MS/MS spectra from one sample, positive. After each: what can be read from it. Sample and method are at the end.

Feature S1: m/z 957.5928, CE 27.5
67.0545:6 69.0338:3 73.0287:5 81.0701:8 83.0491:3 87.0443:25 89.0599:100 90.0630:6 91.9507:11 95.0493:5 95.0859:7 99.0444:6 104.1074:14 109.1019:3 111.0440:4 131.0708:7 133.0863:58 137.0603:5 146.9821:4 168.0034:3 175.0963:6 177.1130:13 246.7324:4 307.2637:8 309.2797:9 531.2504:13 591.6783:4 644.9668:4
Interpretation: Ion formula C44H92N2NaO14P2+; adduct and structure open. A better scan would help confirm this. RT = 2.4 min.
Assigned peaks: 67.0545: C5H7+ | 73.0287: C3H5O2+ | 81.0701: C6H9+ | 87.0443: C4H7O2+ | 89.0599: C4H9O2+ | 95.0493: C6H7O+ | 95.0859: C7H11+ | 99.0444: C5H7O2+ | 104.1074: C5H14NO+ | 111.0440: C6H7O2+ | 133.0863: C6H13O3+ | 137.0603: C8H9O2+ | 177.1130: C8H17O4+

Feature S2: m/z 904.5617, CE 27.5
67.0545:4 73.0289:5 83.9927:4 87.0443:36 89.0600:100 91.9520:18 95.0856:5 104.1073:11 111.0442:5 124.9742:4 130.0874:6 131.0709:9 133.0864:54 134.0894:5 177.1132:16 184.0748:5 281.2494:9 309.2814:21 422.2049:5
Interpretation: Low-mass fragments fit 130.0874 C6H12NO2+, 104.1073 C5H14NO+, 95.0856 C7H11+, 89.0600 C4H9O2+, 87.0443 C4H7O2+, 73.0289 C3H5O2+. Formula: undetermined. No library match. RT = 2.4 min

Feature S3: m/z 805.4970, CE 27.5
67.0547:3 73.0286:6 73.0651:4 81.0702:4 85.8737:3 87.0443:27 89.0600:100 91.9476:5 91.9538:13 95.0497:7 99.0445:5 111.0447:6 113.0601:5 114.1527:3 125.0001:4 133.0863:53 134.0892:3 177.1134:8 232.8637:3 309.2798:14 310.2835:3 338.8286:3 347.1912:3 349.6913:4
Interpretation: Low-mass fragments fit 89.0600 C4H9O2+, 87.0443 C4H7O2+, 73.0286 C3H5O2+. Formula: undetermined. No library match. RT = 2.4 min

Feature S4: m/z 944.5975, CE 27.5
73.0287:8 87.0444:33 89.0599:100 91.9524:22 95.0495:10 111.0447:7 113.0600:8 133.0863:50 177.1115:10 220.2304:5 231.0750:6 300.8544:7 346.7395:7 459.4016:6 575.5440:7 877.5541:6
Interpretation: Best ion formula, uncertain: C42H90NO21+. RT = 2.4 min.
Assigned peaks: 73.0287: C3H5O2+ | 87.0444: C4H7O2+ | 89.0599: C4H9O2+ | 95.0495: C6H7O+ | 111.0447: C6H7O2+ | 113.0600: C6H9O2+ | 133.0863: C6H13O3+ | 177.1115: C8H17O4+ | 459.4016: C34H51+

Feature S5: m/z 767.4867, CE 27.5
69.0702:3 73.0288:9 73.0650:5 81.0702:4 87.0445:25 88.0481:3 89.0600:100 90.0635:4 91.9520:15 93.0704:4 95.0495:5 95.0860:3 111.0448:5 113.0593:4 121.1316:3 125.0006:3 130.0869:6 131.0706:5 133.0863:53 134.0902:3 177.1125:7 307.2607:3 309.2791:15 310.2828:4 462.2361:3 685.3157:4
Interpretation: Low-mass fragments fit 89.0600 C4H9O2+, 87.0445 C4H7O2+, 73.0288 C3H5O2+. Formula: undetermined. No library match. RT = 2.4 min

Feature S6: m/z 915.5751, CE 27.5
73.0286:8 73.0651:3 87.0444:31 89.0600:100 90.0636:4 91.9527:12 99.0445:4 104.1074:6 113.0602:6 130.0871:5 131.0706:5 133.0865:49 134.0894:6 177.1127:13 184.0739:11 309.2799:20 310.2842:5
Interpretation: Low-mass fragments fit 104.1074 C5H14NO+, 89.0600 C4H9O2+, 87.0444 C4H7O2+, 73.0286 C3H5O2+. Formula: undetermined. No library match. RT = 2.4 min

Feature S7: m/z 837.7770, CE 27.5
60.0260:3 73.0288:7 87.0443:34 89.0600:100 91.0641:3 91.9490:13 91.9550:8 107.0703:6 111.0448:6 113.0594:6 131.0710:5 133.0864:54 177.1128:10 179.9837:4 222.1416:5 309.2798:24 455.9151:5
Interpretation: Low-mass fragments fit 107.0703 C4H11O3+, 89.0600 C4H9O2+, 87.0443 C4H7O2+, 73.0288 C3H5O2+. Formula: undetermined. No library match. RT = 2.4 min

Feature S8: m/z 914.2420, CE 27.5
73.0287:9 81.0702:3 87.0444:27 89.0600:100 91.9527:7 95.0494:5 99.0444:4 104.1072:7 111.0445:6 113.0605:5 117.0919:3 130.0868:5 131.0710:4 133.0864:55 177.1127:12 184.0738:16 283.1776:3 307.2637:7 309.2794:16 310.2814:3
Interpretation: Low-mass fragments fit 104.1072 C5H14NO+, 89.0600 C4H9O2+, 87.0444 C4H7O2+, 73.0287 C3H5O2+. Formula: undetermined. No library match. The spectrum may be mixed. RT = 2.4 min

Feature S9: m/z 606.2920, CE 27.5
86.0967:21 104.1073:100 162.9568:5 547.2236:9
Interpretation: Best ion formula, uncertain: C30H50KNO7P+. Another ion of the same compound would help confirm this. RT = 2.4 min.
Assigned peaks: 86.0967: C5H12N+ | 104.1073: C5H14NO+ | 162.9568: C2H5KO4P+ | 547.2236: C27H41KO7P+ (loss of C3H9N)

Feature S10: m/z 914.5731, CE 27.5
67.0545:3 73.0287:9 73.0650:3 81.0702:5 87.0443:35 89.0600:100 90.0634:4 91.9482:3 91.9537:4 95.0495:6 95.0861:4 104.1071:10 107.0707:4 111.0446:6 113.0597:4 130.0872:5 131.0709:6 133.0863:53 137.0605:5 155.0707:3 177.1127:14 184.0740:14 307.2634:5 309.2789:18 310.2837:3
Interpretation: Low-mass fragments fit 104.1071 C5H14NO+, 89.0600 C4H9O2+, 87.0443 C4H7O2+, 81.0702 C6H9+, 73.0287 C3H5O2+. Formula: undetermined. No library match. The spectrum may be mixed. RT = 2.4 min

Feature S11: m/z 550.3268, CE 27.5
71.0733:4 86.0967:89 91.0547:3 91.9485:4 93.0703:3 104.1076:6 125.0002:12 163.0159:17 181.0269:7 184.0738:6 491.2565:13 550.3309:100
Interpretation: Best ion formula, uncertain: C30H49NO6P+. RT = 2.5 min.
Assigned peaks: 86.0967: C5H12N+ | 104.1076: C5H14NO+ | 125.0002: C2H6O4P+ | 163.0159: C5H8O4P+ | 181.0269: C5H10O5P+ | 184.0738: C5H15NO4P+ | 491.2565: C27H40O6P+ (loss of C3H9N) | 550.3309: precursor
Structure candidates for C30H49NO6P [M]+, most likely first: 9% CCC=CCC=CCC=CCC=CCC=CCC=CCCC(=O)OCC1COP(=O)(OCC[N+](C)(C)C)O1 (in silico) | 91% not listed

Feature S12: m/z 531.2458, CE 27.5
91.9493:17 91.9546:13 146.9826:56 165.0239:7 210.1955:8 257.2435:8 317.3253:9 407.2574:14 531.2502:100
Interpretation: Best ion formula, uncertain: C27H41NaO7P+. Another ion of the same compound would help confirm this. RT = 2.5 min.
Assigned peaks: 146.9826: C2H5NaO4P+ | 407.2574: C25H36NaO3+ | 531.2502: precursor

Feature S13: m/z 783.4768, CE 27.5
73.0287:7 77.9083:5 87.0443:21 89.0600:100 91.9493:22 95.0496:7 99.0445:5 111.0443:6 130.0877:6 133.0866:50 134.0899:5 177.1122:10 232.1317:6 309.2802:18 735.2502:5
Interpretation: Low-mass fragments fit 130.0877 C6H12NO2+, 89.0600 C4H9O2+, 87.0443 C4H7O2+, 73.0287 C3H5O2+. Formula: undetermined. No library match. RT = 2.5 min

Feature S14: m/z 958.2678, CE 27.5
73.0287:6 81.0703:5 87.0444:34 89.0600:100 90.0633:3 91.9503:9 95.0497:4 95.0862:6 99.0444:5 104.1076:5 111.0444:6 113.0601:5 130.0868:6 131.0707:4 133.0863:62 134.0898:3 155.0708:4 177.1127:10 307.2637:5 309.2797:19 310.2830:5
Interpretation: Low-mass fragments fit 104.1076 C5H14NO+, 95.0862 C7H11+, 89.0600 C4H9O2+, 87.0444 C4H7O2+, 81.0703 C6H9+, 73.0287 C3H5O2+. Formula: undetermined. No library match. The spectrum may be mixed. RT = 2.5 min

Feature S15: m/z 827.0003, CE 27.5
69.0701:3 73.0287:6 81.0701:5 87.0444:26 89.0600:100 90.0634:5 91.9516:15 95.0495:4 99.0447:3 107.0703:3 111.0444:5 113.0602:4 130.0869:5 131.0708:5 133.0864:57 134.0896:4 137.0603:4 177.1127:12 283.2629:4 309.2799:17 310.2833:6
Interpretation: Low-mass fragments fit 89.0600 C4H9O2+, 87.0444 C4H7O2+, 73.0287 C3H5O2+. Formula: undetermined. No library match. The spectrum may be mixed. RT = 2.5 min

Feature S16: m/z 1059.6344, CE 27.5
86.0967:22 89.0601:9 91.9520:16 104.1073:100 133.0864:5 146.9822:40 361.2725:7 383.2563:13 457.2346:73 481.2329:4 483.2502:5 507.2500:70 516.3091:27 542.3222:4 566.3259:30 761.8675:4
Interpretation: Best ion formula, uncertain: C54H97N2O14P2+. Another ion of the same compound would help confirm this. RT = 2.5 min.
Assigned peaks: 86.0967: C5H12N+ | 104.1073: C5H14NO+

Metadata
Species: Mus musculus
Mass spectrometer: Thermo Q Exactive Orbitrap
Material: blood plasma
Treatment: vehicle
Medium: control diet
Sample: chromatography: Reversed phase; Thermo Acclaim C30 (150 x 2.1mm,3um); diet: ctrl
Data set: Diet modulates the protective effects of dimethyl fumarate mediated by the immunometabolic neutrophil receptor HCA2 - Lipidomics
